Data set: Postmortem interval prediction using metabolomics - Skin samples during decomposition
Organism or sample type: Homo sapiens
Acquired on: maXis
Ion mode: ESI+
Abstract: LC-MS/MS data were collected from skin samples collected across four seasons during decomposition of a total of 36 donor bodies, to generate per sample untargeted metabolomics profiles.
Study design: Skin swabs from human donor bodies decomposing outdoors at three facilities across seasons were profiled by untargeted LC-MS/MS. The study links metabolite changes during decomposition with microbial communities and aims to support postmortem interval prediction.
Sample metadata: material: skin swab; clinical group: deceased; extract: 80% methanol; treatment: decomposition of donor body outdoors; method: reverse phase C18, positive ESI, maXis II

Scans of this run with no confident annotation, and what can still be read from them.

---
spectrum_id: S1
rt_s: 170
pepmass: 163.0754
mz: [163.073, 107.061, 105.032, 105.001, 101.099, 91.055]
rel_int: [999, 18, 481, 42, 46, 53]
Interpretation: Fragment formulas: 105.032 C7H5O+, 91.055 C7H7+. Tentative composition C10H11O2+. May be an in-source fragment.

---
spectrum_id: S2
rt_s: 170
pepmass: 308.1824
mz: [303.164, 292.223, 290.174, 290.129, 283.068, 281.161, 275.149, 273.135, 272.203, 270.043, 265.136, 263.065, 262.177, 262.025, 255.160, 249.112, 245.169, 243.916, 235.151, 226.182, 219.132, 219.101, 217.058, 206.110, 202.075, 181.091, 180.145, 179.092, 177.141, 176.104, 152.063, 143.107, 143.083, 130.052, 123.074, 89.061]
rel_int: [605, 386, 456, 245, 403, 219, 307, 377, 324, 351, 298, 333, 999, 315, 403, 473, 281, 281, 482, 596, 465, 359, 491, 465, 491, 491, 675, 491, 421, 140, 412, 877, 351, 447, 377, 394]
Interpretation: Mass differences fit H2O to 290.174, CH2O2 to 262.177, C3H9N to 249.112. Tentative composition C15H27NNaO4+. This ion alone may not settle the call.

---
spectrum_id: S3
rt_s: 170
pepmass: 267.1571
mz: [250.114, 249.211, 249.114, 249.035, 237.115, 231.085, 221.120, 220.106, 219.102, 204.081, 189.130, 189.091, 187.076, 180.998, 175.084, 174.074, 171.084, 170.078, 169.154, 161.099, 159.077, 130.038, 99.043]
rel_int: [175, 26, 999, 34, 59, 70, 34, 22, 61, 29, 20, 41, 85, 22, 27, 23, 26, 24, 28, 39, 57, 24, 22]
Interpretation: Tentative composition C15H23O4+. A better scan would help confirm this. Much of the strong signal is not assigned to this ion.

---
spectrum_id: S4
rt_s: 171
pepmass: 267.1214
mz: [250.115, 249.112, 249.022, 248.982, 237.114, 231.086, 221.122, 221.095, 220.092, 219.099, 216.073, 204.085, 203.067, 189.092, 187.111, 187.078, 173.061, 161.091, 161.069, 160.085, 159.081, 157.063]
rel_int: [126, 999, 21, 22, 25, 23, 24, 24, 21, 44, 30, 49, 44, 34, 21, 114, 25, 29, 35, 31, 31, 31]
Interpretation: Mass differences fit H2O to 249.112. Tentatively fepitrizol, Cn1nc(-c2cccnc2)nc1-c1ccccc1CO (C15H14N4O, [M+H]+). A better scan would help confirm this.
Possible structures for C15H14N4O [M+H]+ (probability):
- fepitrizol, Cn1nc(-c2cccnc2)nc1-c1ccccc1CO 0.66
- not listed 0.34

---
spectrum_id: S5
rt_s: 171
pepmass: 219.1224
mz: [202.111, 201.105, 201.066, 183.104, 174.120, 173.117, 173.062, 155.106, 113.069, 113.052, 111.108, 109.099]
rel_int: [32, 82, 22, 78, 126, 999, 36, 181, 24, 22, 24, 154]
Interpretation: Mass differences fit CH2O2 to 173.117, CH2O2 + H2O to 155.106. Tentative composition C10H19O5+. A better scan would help confirm this.

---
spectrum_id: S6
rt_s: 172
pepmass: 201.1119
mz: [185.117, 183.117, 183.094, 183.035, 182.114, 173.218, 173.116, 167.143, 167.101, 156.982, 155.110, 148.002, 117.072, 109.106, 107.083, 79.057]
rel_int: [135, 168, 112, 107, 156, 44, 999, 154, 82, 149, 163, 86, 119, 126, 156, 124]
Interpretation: Tentative composition C10H17O4+.

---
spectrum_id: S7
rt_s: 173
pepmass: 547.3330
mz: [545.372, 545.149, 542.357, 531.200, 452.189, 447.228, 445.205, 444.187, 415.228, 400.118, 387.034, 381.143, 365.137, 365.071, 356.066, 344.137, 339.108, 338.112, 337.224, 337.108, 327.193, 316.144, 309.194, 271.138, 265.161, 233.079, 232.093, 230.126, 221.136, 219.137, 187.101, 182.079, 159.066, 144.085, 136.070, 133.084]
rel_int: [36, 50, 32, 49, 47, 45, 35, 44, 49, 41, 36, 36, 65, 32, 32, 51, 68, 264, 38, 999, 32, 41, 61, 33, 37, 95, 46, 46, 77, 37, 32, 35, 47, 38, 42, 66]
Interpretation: Ion formula C24H51O13+; adduct and structure open. A better scan would help confirm this. Much of the strong signal is not assigned to this ion.

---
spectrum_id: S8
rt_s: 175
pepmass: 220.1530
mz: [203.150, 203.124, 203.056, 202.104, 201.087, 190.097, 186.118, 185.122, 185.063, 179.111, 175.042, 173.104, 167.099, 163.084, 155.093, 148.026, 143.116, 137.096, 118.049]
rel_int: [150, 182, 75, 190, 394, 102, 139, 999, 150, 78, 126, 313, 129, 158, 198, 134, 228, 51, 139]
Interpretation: Tentative composition C10H22NO4+. This ion alone may not settle the call.

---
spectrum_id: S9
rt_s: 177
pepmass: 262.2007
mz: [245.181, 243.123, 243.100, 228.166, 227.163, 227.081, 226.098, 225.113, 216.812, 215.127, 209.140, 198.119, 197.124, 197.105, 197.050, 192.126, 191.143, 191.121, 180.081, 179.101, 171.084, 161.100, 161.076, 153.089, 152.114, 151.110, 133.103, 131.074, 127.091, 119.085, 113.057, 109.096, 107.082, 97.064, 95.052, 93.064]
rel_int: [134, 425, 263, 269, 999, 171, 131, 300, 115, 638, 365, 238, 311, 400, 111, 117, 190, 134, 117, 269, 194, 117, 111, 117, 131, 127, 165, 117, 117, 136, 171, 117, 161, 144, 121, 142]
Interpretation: Mass differences fit H2O + NH3 to 227.163. Ion formula C13H28NO4+; adduct and structure open. A better scan would help confirm this. Much of the strong signal is not assigned to this ion.

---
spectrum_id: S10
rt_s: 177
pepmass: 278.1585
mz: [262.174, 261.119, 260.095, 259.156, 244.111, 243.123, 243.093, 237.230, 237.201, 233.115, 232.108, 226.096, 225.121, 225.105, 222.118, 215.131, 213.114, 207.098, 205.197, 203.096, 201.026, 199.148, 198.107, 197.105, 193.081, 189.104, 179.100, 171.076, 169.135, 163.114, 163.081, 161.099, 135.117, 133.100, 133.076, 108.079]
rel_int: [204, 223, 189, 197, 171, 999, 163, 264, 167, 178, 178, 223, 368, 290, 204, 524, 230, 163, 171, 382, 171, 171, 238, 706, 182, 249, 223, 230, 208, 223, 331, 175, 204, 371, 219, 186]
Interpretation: Mass differences fit H2O + NH3 to 243.123. Tentative composition C12H24NO6+. This spectrum alone may not be enough to confirm it. Much of the strong signal is not assigned to this ion.

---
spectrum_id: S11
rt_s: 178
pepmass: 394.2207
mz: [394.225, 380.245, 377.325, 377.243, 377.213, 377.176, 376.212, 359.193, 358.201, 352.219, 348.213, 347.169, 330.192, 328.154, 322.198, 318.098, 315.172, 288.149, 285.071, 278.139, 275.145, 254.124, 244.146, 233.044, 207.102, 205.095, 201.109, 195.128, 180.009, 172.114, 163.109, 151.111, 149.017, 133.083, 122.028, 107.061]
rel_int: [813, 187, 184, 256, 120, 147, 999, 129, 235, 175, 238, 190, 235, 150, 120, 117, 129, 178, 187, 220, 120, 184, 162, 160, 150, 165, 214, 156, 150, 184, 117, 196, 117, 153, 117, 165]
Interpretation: Mass differences fit H2O to 376.212, 2 H2O to 358.201.

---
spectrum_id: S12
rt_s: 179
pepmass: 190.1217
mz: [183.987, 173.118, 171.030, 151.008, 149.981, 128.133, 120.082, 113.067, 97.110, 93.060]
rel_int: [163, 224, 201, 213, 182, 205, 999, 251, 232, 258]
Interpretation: Ion formula C12H16NO+; adduct and structure open. A better scan would help confirm this.

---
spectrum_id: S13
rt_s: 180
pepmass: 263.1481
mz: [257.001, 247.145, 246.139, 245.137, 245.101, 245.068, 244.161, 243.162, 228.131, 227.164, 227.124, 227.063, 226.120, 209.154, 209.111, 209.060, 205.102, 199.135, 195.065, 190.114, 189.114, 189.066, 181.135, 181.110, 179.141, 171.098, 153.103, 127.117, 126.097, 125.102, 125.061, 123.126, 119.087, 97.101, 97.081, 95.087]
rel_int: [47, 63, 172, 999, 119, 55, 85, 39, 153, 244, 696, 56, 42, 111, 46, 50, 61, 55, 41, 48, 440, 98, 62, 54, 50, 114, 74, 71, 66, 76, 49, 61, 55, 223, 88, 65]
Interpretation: Mass differences fit H2O to 245.137. Likely formula C12H22O6 ([M+H]+, ion C12H23O6+). A better scan would help confirm this.

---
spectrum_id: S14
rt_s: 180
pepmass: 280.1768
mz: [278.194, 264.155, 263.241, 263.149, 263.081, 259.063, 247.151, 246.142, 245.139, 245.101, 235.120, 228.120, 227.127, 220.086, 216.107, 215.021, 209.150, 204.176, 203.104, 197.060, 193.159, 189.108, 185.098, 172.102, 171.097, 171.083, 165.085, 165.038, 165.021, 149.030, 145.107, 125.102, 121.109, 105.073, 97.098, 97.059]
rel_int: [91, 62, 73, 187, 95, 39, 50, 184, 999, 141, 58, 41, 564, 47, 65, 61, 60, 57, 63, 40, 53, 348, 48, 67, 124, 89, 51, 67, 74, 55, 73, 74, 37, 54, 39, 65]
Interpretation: Mass differences fit NH3 to 263.149, H2O + NH3 to 245.139. A weak lead: MG 9:1;O2, C12H22O6, [M+NH4]+. A better scan would help confirm this.

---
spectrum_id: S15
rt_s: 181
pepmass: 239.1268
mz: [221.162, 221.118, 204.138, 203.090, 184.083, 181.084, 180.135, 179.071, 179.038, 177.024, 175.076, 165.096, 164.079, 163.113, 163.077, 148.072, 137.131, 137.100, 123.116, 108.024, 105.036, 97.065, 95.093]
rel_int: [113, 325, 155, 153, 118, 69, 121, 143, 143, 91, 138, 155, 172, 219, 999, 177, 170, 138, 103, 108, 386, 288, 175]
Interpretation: Mass differences fit H2O to 221.118. Likely formula C13H18O4 ([M+H]+, ion C13H19O4+). A better scan would help confirm this.
Possible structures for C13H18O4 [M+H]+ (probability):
- 1-(2-hydroxypropoxy)propan-2-yl benzoate, CC(O)COCC(C)OC(=O)c1ccccc1 0.30
- 3-(3-hydroxypropoxy)propyl benzoate, O=C(OCCCOCCCO)c1ccccc1 0.11
- 2-(2-hydroxypropoxy)propyl benzoate, CC(O)COC(C)COC(=O)c1ccccc1 0.05
- 1-(1-hydroxypropan-2-yloxy)propan-2-yl benzoate, CC(CO)OCC(C)OC(=O)c1ccccc1 0.05
- 2-(1-hydroxypropan-2-yloxy)propyl benzoate, CC(CO)OC(C)COC(=O)c1ccccc1 0.03
- not listed 0.46

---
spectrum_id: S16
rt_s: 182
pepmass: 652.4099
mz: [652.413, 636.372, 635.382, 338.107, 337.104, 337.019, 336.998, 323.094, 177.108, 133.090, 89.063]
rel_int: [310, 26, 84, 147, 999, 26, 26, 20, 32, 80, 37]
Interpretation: Tentative composition C28H62NO15+.
